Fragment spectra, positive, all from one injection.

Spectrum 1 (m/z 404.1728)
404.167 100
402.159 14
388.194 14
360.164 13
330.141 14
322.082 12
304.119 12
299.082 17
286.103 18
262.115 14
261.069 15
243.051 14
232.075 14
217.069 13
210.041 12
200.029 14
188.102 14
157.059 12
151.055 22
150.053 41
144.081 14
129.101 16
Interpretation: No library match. No formula scored well. Small ions: 144.081 C10H10N+. Eluted at 2.1 min.

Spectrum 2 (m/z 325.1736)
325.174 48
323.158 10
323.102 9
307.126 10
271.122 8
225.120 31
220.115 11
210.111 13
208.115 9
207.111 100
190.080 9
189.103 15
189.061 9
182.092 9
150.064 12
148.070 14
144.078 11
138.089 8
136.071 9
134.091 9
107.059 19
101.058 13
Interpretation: Best ion formula, uncertain: C16H25N2O5+. A better scan would help confirm this. Eluted at 2.1 min.
Peaks: 107.059 C6H7N2+; 138.089 C8H12NO+; 189.103 C11H13N2O+; 207.111 C11H15N2O2+; 210.111 C11H16NO3+; 325.174 C16H25N2O5+ precursor

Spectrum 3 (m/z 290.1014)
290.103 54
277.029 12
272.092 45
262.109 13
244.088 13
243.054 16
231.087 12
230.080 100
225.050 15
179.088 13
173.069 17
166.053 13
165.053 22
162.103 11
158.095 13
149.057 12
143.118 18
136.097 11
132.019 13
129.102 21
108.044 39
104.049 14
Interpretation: Best ion formula, uncertain: C15H16NO5+. Eluted at 2.2 min.
Peaks: 104.049 C7H6N+; 108.044 C6H6NO+; 158.095 C11H12N+; 165.053 C9H9O3+; 230.080 C13H12NO3+; 272.092 C15H14NO4+; 290.103 C15H16NO5+ precursor

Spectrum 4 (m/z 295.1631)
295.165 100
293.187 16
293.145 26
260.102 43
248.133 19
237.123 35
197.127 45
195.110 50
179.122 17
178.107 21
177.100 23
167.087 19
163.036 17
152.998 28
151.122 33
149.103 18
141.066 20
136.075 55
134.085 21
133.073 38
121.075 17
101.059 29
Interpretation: [M+H]+ of C15H22N2O4; a weak lead is H-Tyr-Leu-OH, CC(C)CC(NC(=O)C(N)Cc1ccc(O)cc1)C(=O)O or something close to it. A better scan would help confirm this. Eluted at 2.2 min.
Peaks: 101.059 C5H9O2+; 121.075 C7H9N2+; 136.075 C8H10NO+; 141.066 C6H9N2O2+; 151.122 C9H15N2+; 177.100 C10H13N2O+; 178.107 C7H16NO4+; 197.127 C10H17N2O2+; 237.123 C12H17N2O3+; 295.165 C15H23N2O4+ precursor

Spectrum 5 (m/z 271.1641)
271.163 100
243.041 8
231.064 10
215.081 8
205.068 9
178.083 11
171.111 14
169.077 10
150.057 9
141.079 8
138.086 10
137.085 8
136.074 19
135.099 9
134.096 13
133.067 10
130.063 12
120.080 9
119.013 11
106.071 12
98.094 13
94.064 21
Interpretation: Best ion formula, uncertain: C13H23N2O4+. A better scan would help confirm this. Eluted at 2.3 min.

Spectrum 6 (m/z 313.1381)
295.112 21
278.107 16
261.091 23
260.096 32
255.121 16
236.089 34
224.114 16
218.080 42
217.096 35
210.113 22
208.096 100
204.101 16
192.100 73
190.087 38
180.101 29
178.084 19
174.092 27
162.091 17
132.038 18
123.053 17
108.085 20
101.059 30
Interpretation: Best ion formula, uncertain: C14H21N2O6+. Eluted at 2.3 min.
Peaks: 101.059 C5H9O2+; 162.091 C10H12NO+; 174.092 C11H12NO+; 180.101 C10H14NO2+; 190.087 C11H12NO2+; 192.100 C11H14NO2+; 204.101 C12H14NO2+; 208.096 C11H14NO3+; 217.096 C12H13N2O2+; 218.080 C12H12NO3+; 236.089 C12H14NO4+; 255.121 C13H19O5+

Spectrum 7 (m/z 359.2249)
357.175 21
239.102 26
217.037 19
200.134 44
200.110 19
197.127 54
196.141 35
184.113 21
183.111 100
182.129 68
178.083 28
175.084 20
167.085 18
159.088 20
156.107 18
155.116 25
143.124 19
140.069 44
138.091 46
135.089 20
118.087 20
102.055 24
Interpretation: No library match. No formula scored well. Small ions: 102.055 C4H8NO2+. Eluted at 2.4 min.

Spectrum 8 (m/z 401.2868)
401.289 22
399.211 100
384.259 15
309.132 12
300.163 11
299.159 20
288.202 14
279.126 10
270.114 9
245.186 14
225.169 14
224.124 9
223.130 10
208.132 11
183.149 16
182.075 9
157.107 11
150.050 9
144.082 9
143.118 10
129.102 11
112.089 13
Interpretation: C18H37N6O4+; most likely C18H36N6O4 as [M+H]+. No structure assigned. Likely class: Polypeptides. A better scan would help confirm this. Eluted at 2.4 min.
Peaks: 129.102 C6H13N2O+; 143.118 C7H15N2O+; 150.050 C3H8N3O4+; 157.107 C6H13N4O+; 183.149 C10H19N2O+; 208.132 C12H18NO2+; 225.169 C11H21N4O+; 245.186 C12H25N2O3+; 288.202 C12H26N5O3+; 300.163 C12H22N5O4+; 384.259 C18H34N5O4+; 401.289 C18H37N6O4+ precursor

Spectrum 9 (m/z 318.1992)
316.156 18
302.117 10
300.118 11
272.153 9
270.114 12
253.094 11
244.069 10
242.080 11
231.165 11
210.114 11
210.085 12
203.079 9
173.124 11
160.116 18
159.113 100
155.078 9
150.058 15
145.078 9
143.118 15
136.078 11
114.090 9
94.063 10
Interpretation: Best ion formula, uncertain: C14H28N3O5+. A better scan would help confirm this. Eluted at 2.4 min.

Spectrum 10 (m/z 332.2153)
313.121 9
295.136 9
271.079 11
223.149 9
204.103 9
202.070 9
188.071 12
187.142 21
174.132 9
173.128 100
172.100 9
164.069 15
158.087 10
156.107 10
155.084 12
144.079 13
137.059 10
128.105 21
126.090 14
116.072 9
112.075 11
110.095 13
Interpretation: C15H30N3O5+; most likely C15H29N3O5 as [M+H]+. No structure assigned. A better scan would help confirm this. Eluted at 2.4 min.
Peaks: 110.095 C7H12N+; 112.075 C6H10NO+; 126.090 C7H12NO+; 137.059 C8H9O2+; 144.079 C10H10N+; 155.084 C12H11+; 164.069 C9H10NO2+; 173.128 C8H17N2O2+; 202.070 C8H12NO5+

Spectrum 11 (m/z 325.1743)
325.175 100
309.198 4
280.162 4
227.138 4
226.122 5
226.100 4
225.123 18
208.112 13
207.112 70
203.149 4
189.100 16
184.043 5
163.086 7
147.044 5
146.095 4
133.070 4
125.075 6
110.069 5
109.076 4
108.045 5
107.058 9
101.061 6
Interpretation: Best ion formula, uncertain: C16H25N2O5+. A better scan would help confirm this. Eluted at 2.5 min.
Peaks: 108.045 C6H6NO+; 109.076 C6H9N2+; 146.095 C10H12N+; 147.044 C9H7O2+; 163.086 C9H11N2O+; 189.100 C11H13N2O+; 207.112 C11H15N2O2+; 225.123 C11H17N2O3+; 226.122 C15H16NO+; 227.138 C11H19N2O3+; 325.175 C16H25N2O5+ precursor

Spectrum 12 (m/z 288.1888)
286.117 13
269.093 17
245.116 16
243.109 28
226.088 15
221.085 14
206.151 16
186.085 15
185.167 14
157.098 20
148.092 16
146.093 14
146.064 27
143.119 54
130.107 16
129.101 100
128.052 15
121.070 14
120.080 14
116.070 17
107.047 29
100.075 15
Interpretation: The ion is C13H26N3O4+. A better scan would help confirm this. Eluted at 2.5 min.

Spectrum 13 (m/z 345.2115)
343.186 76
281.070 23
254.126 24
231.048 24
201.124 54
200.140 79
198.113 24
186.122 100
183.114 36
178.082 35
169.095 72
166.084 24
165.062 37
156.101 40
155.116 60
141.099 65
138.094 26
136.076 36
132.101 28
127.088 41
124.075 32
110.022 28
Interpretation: C15H29N4O5+; most likely C15H28N4O5 as [M+H]+. No structure assigned. A better scan would help confirm this. Eluted at 2.5 min.
Peaks: 110.022 C5H4NO2+; 124.075 C7H10NO+; 132.101 C6H14NO2+; 136.076 C8H10NO+; 156.101 C8H14NO2+; 169.095 C8H13N2O2+; 178.082 C5H12N3O4+; 186.122 C8H16N3O2+; 198.113 C10H16NO3+; 201.124 C9H17N2O3+

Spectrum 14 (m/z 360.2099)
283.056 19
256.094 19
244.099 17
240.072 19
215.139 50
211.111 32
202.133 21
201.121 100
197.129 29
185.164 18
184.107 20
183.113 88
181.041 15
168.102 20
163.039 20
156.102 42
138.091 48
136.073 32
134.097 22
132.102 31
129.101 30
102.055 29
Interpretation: C16H30N3O6+; most likely C16H29N3O6 as [M+H]+. No structure assigned. A better scan would help confirm this. Eluted at 2.6 min.
Peaks: 102.055 C4H8NO2+; 129.101 C6H13N2O+; 132.102 C6H14NO2+; 134.097 C9H12N+; 138.091 C8H12NO+; 156.102 C8H14NO2+; 163.039 C9H7O3+; 168.102 C9H14NO2+; 183.113 C9H15N2O2+; 184.107 C8H14N3O2+; 185.164 C10H21N2O+; 197.129 C10H17N2O2+; 211.111 C15H15O+; 215.139 C10H19N2O3+

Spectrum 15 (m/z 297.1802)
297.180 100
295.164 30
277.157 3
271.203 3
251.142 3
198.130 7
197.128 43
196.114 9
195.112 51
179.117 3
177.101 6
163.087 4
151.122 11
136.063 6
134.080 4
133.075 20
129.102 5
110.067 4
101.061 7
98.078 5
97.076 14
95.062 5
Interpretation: Best ion formula, uncertain: C15H25N2O4+. Eluted at 2.6 min.
Peaks: 97.076 C5H9N2+; 129.102 C6H13N2O+; 133.075 C8H9N2+; 151.122 C9H15N2+; 163.087 C9H11N2O+; 177.101 C10H13N2O+; 179.117 C10H15N2O+; 195.112 C10H15N2O2+; 197.128 C10H17N2O2+; 297.180 C15H25N2O4+ precursor

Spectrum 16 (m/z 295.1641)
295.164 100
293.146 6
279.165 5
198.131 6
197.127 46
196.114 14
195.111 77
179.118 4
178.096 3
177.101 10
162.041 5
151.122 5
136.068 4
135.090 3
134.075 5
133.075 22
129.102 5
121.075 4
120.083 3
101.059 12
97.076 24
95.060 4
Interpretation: The ion is C15H23N2O4+. A better scan would help confirm this. Eluted at 2.6 min.
Peaks: 95.060 C5H7N2+; 97.076 C5H9N2+; 101.059 C5H9O2+; 121.075 C7H9N2+; 129.102 C6H13N2O+; 133.075 C8H9N2+; 135.090 C8H11N2+; 151.122 C9H15N2+; 177.101 C10H13N2O+; 179.118 C10H15N2O+; 195.111 C10H15N2O2+; 197.127 C10H17N2O2+; 295.164 C15H23N2O4+ precursor

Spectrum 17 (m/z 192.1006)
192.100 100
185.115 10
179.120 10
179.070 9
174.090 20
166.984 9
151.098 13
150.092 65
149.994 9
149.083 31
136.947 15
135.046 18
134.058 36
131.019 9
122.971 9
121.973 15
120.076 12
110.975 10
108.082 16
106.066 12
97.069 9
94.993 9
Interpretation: Best ion formula, uncertain: C11H14NO2+. Eluted at 2.6 min.

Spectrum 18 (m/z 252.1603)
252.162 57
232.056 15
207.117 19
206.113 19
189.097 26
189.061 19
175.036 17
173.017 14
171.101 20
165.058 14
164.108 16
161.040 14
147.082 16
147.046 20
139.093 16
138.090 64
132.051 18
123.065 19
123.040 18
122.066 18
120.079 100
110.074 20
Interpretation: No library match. Ranked ion formulas (unconfirmed): C14H22NO3+ (28% of fragment height). Small ions: 164.108 C10H14NO+. Eluted at 2.7 min.

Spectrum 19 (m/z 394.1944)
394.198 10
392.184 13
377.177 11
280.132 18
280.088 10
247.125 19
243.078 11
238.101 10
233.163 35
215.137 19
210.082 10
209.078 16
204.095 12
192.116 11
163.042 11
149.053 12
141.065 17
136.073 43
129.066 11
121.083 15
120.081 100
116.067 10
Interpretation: C19H28N3O6+; most likely C19H27N3O6 as [M+H]+. No structure assigned. A better scan would help confirm this. Eluted at 2.7 min.
Structure candidates for C19H27N3O6 [M+H]+, most likely first: 6% Leu-Phe-Asp, CC(C)CC(N)C(=O)NC(Cc1ccccc1)C(=O)NC(CC(=O)O)C(=O)O; 4% Phe-Leu-Asp, CC(C)CC(NC(=O)C(N)Cc1ccccc1)C(=O)NC(CC(=O)O)C(=O)O; 3% Phe-Glu-Val, CC(C)C(NC(=O)C(CCC(=O)O)NC(=O)C(N)Cc1ccccc1)C(=O)O; 3% Phe-Ile-Asp, CCC(C)C(NC(=O)C(N)Cc1ccccc1)C(=O)NC(CC(=O)O)C(=O)O; 84% other
Peaks: 120.081 C8H10N+; 129.066 C5H9N2O2+; 141.065 C6H9N2O2+; 215.137 C10H19N2O3+; 233.163 C14H21N2O+; 238.101 C7H16N3O6+; 280.132 C18H18NO2+; 394.198 C19H28N3O6+ precursor

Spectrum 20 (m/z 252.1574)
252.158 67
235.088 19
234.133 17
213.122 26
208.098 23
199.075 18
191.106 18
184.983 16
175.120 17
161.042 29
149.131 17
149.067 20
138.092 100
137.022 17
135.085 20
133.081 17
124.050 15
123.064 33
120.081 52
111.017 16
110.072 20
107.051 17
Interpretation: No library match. No formula scored well. Small ions: 120.081 C8H10N+. Often a marker: 120.081 (phenylalanine immonium); isomers are possible. Eluted at 2.7 min.

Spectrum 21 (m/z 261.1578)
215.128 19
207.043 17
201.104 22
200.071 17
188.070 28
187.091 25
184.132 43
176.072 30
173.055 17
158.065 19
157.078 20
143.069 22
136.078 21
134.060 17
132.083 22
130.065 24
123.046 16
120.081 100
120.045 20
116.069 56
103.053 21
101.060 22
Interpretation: Best ion formula, uncertain: C15H21N2O2+. A better scan would help confirm this. Much of the strong signal is not assigned to this ion. Eluted at 2.7 min.

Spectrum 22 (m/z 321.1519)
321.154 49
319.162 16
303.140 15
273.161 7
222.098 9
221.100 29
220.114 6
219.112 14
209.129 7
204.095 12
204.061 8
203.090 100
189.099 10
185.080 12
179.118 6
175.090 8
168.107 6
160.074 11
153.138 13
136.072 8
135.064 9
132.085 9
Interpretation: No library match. No formula scored well. Losses from the precursor: H2O to 303.140. Small ions: 153.138 C9H17N2+. Eluted at 2.8 min.

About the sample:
Listed for the study as a whole: Homo sapiens, Rattus norvegicus
Acquired on: maXis
Preparation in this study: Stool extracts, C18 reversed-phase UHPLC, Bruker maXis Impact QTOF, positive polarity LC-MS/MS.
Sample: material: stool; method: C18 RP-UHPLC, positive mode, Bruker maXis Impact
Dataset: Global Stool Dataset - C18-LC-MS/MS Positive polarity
Tags: Stool
